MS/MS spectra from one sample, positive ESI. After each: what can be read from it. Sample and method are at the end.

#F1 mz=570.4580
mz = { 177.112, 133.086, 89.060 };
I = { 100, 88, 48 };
ion = ["C8H17O4+", "C6H13O3+", "C4H9O2+"]
Assignment: Ion C29H64NO9+, likely [M+NH4]+ of C29H60O9; structure open. Likely class: Organooxygen compounds. Retention time: 7.6 min.
Chance of each structure for C29H60O9 [M+NH4]+: 30% CCCCCCCCCCCCCOCCOCCOCCOCCOCCOCCOCCOCCO; 5% CCCCCCCCCCCC(C)OCCOCCOCCOCCOCCOCCOCCOCCO; 4% CC(C)CCCCCCCCCCOCCOCCOCCOCCOCCOCCOCCOCCO; 61% other

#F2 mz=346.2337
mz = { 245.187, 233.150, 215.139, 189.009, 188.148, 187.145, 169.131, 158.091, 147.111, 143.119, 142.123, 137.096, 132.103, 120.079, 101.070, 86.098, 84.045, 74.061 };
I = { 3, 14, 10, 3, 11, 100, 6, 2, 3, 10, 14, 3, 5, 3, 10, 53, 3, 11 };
ion = ["", "C10H21N2O4+", "C10H19N2O3+", "", "", "C9H19N2O2+", "", "", "", "", "C8H16NO+", "", "C6H14NO2+", "", "C4H9N2O+", "", "", "C3H8NO+"]
Assignment: [M+H]+ of C16H31N3O5; a weak lead is Thr-Ile-Leu, CCC(C)C(NC(=O)C(N)C(C)O)C(=O)NC(CC(C)C)C(=O)O or something close to it. Likely class: Polypeptides. Retention time: 3.0 min.
Chance of each structure for C16H31N3O5 [M+H]+: 8% Thr-Ile-Leu, CCC(C)C(NC(=O)C(N)C(C)O)C(=O)NC(CC(C)C)C(=O)O; 5% Thr-Ile-Ile, CCC(C)C(NC(=O)C(NC(=O)C(N)C(C)O)C(C)CC)C(=O)O; 5% Thr-Leu-Leu, CC(C)CC(NC(=O)C(CC(C)C)NC(=O)C(N)C(C)O)C(=O)O; 4% Thr-Leu-Ile, CCC(C)C(NC(=O)C(CC(C)C)NC(=O)C(N)C(C)O)C(=O)O; 78% other

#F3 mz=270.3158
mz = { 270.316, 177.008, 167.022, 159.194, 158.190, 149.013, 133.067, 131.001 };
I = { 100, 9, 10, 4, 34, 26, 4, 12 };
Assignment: Composition C18H40N+; not identified further. Retention time: 6.1 min.

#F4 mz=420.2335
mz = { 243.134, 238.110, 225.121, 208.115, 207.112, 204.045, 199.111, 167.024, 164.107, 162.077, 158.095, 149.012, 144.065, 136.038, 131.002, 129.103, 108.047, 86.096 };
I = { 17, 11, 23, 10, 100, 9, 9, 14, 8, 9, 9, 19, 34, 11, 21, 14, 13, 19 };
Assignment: Low-mass fragments fit 144.065 C6H10NO3+, 86.096 C5H12N+. Commonly read as 86.096 (leucine or isoleucine immonium), though other structures fit. Retention time: 2.6 min.

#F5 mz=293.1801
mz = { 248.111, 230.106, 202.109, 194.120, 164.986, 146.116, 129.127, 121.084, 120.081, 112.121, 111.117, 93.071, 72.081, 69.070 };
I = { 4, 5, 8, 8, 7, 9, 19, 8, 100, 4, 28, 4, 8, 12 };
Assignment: Low-mass fragments fit 120.081 C8H10N+, 111.117 C8H15+, 72.081 C4H10N+, 69.070 C5H9+. Commonly read as 120.081 (phenylalanine immonium), though other structures fit. Tentative formulas, best first: C15H25N4S+, score 0.15. Retention time: 3.6 min.

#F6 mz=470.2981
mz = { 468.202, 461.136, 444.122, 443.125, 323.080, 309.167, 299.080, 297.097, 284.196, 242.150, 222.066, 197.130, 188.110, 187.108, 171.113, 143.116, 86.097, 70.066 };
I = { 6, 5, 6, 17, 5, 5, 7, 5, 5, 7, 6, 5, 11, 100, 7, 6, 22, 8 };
ion = ["", "", "", "", "", "", "", "", "", "C11H20N3O3+", "C13H8N3O+", "C10H17N2O2+", "", "C8H15N2O3+", "C8H15N2O2+", "", "C5H12N+", "C4H8N+"]
Assignment: Ion formula probably C22H40N5O6+. Retention time: 3.2 min.
Chance of each structure for C22H39N5O6 [M+H]+: 11% CCC(C)C(NC(=O)CNC(=O)C(N)CC(C)C)C(=O)N1CCCC1C(=O)NC(C)C(=O)O (in silico); 89% other

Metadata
Organism: Malus domestica
Acquired on: maXis
Material: apple cider
Strain: Ribston Pippin
Repository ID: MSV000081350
